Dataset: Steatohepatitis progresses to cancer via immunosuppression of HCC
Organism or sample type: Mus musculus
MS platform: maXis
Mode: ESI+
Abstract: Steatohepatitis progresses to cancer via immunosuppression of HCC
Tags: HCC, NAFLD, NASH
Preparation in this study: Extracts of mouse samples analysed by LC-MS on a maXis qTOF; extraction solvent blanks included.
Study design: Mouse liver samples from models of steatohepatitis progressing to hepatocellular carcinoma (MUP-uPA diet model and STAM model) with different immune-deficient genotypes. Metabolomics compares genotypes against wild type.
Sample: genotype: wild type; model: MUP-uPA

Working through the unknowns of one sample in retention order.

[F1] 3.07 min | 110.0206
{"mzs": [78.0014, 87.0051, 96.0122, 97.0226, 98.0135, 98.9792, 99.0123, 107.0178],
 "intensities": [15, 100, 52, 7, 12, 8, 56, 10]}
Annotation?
Reads as magnesium adduct ion (MgC2H4N3O+). This scan alone may not settle the call. Estimated probability 0.90.

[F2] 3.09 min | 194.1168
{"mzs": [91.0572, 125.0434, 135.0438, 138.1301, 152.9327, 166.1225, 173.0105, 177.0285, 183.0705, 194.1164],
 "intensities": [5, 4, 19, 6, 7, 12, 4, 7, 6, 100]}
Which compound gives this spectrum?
Best ion formula, uncertain: C11H16NO2+.

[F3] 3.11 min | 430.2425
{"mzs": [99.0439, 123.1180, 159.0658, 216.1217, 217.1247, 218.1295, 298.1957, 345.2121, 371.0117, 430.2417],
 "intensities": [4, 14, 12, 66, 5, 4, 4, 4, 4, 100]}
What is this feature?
Tentatively COC(=O)CCC(=O)OCCN1C(C)(C)CC(OC(=O)CCC(=O)OC)CC1(C)C (C21H35NO8, [M+H]+). This scan alone may not settle the call. Estimated probability 0.63.
Structure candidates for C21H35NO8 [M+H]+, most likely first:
- COC(=O)CCC(=O)OCCN1C(C)(C)CC(OC(=O)CCC(=O)OC)CC1(C)C: 63%
- not listed: 37%
Peak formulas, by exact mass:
- 99.0439 C5H7O2+
- 123.1180 C9H15+
- 159.0658 C7H11O4+
- 216.1217 C10H18NO4+
- 430.2417 precursor

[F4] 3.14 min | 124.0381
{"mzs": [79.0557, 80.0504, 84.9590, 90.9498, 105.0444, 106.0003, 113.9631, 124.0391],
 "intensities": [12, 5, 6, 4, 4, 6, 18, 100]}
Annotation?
Composition C6H6NO2+; not identified further. This scan alone may not settle the call.

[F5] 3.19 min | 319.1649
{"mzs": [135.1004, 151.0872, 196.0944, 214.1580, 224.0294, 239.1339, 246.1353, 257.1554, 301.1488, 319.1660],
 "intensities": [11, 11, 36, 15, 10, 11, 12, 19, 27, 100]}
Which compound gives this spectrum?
Best ion formula, uncertain: C17H23N2O4+. This scan alone may not settle the call.

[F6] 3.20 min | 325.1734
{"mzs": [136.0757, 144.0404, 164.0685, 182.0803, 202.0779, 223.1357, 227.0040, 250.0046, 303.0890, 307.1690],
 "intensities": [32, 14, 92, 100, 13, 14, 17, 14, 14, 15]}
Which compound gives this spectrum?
Best ion formula, uncertain: C16H25N2O5+. This scan alone may not settle the call. Estimated probability 0.61.
Peak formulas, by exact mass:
- 136.0757 C8H10NO+ (loss of C8H15NO4)
- 182.0803 C9H12NO3+ (loss of C7H13NO2)

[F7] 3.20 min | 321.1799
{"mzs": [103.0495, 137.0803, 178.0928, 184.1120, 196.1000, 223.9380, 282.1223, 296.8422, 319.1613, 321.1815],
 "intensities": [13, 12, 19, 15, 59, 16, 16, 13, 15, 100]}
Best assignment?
Best ion formula, uncertain: C17H25N2O4+. This spectrum alone may not be enough to confirm it.

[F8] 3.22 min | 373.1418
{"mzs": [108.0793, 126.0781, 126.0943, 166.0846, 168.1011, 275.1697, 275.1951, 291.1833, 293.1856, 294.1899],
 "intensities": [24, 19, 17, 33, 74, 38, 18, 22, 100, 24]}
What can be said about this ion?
Losses from the precursor: SO3 to 293.1856.

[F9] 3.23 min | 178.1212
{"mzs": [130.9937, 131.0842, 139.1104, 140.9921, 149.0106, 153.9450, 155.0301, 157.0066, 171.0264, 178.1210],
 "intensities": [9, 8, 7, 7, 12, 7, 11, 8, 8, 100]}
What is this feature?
Best ion formula, uncertain: C11H16NO+. This scan alone may not settle the call.

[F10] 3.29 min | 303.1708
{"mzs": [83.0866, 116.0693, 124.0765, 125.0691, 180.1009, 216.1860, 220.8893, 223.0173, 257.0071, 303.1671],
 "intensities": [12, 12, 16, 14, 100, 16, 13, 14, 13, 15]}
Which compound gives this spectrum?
Likely formula C17H22N2O3 ([M+H]+, ion C17H23N2O3+). This scan alone may not settle the call. Estimated probability 0.75.
Peak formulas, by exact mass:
- 83.0866 C6H11+
- 116.0693 C5H10NO2+ (loss of C12H13NO)
- 124.0765 C7H10NO+ (loss of C10H13NO2)
- 125.0691 C6H9N2O+ (loss of C11H14O2)
- 180.1009 C10H14NO2+ (loss of C7H9NO)
- 303.1671 precursor

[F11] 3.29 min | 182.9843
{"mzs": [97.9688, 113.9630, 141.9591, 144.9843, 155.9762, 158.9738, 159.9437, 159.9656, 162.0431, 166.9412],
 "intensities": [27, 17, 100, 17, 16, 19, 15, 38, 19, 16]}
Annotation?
Likely inorganic or metal-containing ion. This scan alone may not settle the call. Estimated probability 0.78.

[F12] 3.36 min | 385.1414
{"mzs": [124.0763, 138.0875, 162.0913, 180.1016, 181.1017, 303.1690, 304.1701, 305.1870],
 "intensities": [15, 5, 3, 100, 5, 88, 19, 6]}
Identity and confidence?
Best ion formula, uncertain: C17H25N2O6S+. This scan alone may not settle the call. Estimated probability 0.72.
Peak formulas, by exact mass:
- 124.0763 C7H10NO+
- 180.1016 C10H14NO2+
- 303.1690 C17H23N2O3+ (loss of H2O3S)
- 305.1870 C17H25N2O3+ (loss of SO3)

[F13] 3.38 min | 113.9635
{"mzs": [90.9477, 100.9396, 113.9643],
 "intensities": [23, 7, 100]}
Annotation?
Likely inorganic or metal-containing ion. This scan alone may not settle the call. Estimated probability 0.74.

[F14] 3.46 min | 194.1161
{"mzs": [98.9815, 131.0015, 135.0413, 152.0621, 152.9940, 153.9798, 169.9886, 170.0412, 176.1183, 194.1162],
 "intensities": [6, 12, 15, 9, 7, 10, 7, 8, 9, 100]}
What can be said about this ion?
Best ion formula, uncertain: C11H16NO2+. This scan alone may not settle the call.

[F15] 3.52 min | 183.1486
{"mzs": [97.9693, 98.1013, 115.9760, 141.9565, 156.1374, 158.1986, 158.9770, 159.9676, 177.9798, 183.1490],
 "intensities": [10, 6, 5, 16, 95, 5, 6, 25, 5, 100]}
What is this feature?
Likely formula C10H18N2O ([M+H]+, ion C10H19N2O+). Estimated probability 0.88.
Peak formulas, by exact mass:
- 156.1374 C9H18NO+ (loss of HCN)
- 183.1490 precursor

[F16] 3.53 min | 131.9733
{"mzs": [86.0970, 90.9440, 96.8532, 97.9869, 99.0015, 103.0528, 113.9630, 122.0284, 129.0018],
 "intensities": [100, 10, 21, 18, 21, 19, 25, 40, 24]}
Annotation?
Likely inorganic or metal-containing ion. This scan alone may not settle the call. Estimated probability 0.74.

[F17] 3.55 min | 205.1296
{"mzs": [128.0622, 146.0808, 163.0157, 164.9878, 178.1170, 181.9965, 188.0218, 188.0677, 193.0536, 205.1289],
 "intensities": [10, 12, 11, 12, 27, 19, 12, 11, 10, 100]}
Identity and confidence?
Best ion formula, uncertain: C10H18N2NaO+. This scan alone may not settle the call.

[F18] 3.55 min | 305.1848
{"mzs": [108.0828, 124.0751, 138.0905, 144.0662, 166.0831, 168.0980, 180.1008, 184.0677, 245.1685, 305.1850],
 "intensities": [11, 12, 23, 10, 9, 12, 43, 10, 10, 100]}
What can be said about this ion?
Best ion formula, uncertain: C17H25N2O3+. This scan alone may not settle the call.

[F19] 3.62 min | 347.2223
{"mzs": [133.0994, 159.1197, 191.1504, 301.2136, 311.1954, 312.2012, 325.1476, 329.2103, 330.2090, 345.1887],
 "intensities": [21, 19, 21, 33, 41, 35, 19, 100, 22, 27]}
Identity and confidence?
Composition C21H31O4+; not identified further. Much of the strong signal is not assigned to this ion.

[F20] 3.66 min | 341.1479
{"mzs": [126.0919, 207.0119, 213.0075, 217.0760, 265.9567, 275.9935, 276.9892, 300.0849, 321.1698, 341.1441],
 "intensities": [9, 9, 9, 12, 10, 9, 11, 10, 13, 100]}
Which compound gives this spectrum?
Composition C17H22N2NaO4+; not identified further. This ion alone may not settle the call.

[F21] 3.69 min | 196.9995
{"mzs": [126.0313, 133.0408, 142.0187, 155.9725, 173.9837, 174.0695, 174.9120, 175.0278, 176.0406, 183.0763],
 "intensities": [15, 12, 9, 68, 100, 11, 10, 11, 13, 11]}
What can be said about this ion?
Likely inorganic or metal-containing ion. This scan alone may not settle the call. Estimated probability 0.74.

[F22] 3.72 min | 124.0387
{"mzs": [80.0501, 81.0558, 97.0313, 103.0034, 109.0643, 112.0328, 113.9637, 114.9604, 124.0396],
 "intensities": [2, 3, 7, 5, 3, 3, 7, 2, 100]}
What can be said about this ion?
Composition C6H6NO2+; not identified further. This scan alone may not settle the call.

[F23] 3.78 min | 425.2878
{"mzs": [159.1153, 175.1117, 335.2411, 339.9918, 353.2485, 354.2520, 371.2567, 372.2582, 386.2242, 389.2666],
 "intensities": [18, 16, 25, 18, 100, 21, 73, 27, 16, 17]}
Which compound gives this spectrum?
Best ion formula, uncertain: C24H41O6+. Class: Steroids and steroid derivatives. Estimated probability 0.81.
Peak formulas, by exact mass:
- 159.1153 C12H15+
- 175.1117 C12H15O+
- 335.2411 C17H35O6+ (loss of C7H6)
- 353.2485 C24H33O2+ (loss of H8O4)
- 371.2567 C24H35O3+ (loss of 3 H2O)
- 389.2666 C24H37O4+ (loss of 2 H2O)

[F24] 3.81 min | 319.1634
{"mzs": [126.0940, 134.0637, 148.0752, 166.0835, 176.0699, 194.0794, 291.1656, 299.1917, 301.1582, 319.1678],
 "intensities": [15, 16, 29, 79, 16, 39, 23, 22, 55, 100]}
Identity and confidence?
Best ion formula, uncertain: C17H23N2O4+. This scan alone may not settle the call. Much of the strong signal is not assigned to this ion.

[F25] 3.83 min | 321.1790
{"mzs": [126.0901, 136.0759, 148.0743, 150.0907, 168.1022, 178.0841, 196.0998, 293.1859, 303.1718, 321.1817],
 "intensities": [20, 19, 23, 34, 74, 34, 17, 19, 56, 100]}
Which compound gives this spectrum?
Likely formula C17H24N2O4 ([M+H]+, ion C17H25N2O4+). This scan alone may not settle the call. Estimated probability 0.76.
Peak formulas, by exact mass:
- 126.0901 C7H12NO+ (loss of C10H13NO3)
- 136.0759 C8H10NO+ (loss of C9H15NO3)
- 148.0743 C9H10NO+ (loss of C8H15NO3)
- 150.0907 C9H12NO+ (loss of C8H13NO3)
- 168.1022 C9H14NO2+ (loss of C8H11NO2)
- 293.1859 C16H25N2O3+ (loss of CO)
- 303.1718 C17H23N2O3+ (loss of H2O)
- 321.1817 precursor

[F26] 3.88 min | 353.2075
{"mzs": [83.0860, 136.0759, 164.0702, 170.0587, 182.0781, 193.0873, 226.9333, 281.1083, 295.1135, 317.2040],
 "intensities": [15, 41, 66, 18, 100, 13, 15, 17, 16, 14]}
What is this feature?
Best ion formula, uncertain: C18H29N2O5+. This scan alone may not settle the call.

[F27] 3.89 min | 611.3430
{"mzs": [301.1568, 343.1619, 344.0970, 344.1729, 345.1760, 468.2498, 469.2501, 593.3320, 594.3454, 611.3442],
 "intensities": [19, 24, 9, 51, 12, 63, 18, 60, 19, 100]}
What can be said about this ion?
Likely formula C33H46N4O7 ([M+H]+, ion C33H47N4O7+). Class: Tetrapyrroles and derivatives. This scan alone may not settle the call. Estimated probability 0.85.
Peak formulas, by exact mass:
- 469.2501 C30H33N2O3+ (loss of C3H14N2O4)
- 593.3320 C33H45N4O6+ (loss of H2O)
- 611.3442 precursor

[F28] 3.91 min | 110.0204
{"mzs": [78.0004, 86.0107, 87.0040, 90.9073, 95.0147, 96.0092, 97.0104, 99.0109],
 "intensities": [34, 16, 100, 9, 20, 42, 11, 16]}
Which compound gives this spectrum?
Reads as magnesium adduct ion (MgC2H7O2Na+). This scan alone may not settle the call. Estimated probability 0.79.

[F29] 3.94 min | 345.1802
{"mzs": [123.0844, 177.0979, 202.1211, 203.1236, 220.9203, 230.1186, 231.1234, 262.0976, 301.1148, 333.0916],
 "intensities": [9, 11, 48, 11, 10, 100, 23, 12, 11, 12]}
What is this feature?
Likely formula C19H24N2O4 ([M+H]+, ion C19H25N2O4+). This scan alone may not settle the call. Estimated probability 0.89.
Peak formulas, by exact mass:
- 202.1211 C13H16NO+ (loss of C6H9NO3)
- 230.1186 C14H16NO2+ (loss of C5H9NO2)
- 301.1148 C16H17N2O4+ (loss of C3H8)

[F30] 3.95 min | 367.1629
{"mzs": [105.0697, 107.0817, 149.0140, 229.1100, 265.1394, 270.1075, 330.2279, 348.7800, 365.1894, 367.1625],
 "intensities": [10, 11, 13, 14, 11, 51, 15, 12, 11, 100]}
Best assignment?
Best ion formula, uncertain: C19H24N2NaO4+. This scan alone may not settle the call.

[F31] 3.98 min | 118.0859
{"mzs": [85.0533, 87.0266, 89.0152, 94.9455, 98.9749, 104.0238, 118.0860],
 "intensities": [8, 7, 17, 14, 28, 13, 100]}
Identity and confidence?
Best ion formula, uncertain: C5H12NO2+.

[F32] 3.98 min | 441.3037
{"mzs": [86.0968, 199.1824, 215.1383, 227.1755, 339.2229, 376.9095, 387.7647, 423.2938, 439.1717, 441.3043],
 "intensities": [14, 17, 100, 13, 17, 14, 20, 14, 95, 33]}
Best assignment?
Best ion formula, uncertain: C22H41N4O5+. This scan alone may not settle the call.

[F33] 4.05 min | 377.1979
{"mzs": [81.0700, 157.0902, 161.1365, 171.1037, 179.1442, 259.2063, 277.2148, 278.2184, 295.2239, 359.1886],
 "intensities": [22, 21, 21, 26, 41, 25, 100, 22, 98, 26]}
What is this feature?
Losses from the precursor: H2O to 359.1886. Low-mass fragments fit 81.0700 C6H9+.

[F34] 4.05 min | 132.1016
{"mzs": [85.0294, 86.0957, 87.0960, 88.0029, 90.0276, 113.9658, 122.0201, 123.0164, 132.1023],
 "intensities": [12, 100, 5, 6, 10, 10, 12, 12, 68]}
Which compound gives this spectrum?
[M+H]+ of C6H13NO2; a weak lead is Leucine, CC(C)CC(N)C(=O)O or something close to it. This scan alone may not settle the call. Estimated probability 0.57.
Structure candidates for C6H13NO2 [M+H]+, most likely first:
- Leucine, CC(C)CC(N)C(=O)O: 57%
- Isoleucine, CCC(C)C(N)C(=O)O: 6%
- not listed: 37%
Peak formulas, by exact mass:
- 86.0957 C5H12N+ (loss of CH2O2)
- 132.1023 precursor
